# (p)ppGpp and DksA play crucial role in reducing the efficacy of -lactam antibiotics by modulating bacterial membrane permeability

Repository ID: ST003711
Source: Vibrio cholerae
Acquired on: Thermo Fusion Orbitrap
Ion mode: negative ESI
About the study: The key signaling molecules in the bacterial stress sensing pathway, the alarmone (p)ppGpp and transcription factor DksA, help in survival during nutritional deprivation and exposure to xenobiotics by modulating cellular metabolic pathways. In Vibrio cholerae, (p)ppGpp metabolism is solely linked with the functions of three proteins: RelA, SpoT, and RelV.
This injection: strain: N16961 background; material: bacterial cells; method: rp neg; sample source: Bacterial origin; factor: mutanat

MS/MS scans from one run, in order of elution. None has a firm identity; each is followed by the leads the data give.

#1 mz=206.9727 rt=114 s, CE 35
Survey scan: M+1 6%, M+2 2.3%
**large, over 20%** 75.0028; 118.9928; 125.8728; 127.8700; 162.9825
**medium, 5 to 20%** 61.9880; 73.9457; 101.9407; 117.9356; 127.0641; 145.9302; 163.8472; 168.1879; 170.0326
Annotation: Reads as inorganic or metal-containing ion. (p = 0.80)

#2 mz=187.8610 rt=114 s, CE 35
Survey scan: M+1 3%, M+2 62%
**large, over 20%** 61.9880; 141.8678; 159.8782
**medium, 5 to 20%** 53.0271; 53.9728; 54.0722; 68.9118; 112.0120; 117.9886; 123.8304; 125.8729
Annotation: Reads as inorganic or metal-containing ion. (p = 0.80)

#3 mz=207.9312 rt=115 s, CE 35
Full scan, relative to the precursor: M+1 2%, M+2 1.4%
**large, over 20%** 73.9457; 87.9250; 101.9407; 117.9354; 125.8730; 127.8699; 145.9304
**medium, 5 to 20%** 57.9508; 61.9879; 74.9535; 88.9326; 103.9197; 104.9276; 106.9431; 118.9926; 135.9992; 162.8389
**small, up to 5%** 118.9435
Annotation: Reads as inorganic or metal-containing ion. (p = 0.80)

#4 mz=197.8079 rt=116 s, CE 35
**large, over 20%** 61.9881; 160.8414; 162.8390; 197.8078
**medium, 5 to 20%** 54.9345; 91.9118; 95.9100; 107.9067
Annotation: Reads as inorganic or metal-containing ion. This scan alone may not settle the call. (p = 0.74)

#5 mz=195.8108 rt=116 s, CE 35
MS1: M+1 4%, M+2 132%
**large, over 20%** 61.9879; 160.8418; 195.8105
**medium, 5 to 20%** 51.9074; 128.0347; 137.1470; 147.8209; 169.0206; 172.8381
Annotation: Reads as inorganic or metal-containing ion. This scan alone may not settle the call. (p = 0.78)

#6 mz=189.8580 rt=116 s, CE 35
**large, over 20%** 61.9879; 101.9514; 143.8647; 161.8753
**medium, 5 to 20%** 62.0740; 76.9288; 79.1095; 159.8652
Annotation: Reads as inorganic or metal-containing ion. (p = 0.80)

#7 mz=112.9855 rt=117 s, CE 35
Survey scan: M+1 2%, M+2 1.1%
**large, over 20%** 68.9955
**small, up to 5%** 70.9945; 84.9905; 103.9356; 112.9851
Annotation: Tentatively Trifluoroacetic acid, O=C(O)C(F)(F)F (C2HF3O2, [M-H]-). (p = 0.51).
Peak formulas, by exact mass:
68.9955 CF3- (loss of CO2)
84.9905 CF3O- (loss of CO)
112.9851 precursor
Candidates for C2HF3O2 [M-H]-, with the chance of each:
Trifluoroacetic acid, O=C(O)C(F)(F)F 0.51
other 0.49

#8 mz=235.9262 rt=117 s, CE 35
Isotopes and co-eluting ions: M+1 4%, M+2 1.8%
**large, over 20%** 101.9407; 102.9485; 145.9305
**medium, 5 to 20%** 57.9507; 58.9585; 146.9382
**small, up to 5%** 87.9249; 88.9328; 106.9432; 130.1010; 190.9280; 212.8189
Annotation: Reads as inorganic or metal-containing ion. (p = 0.80)
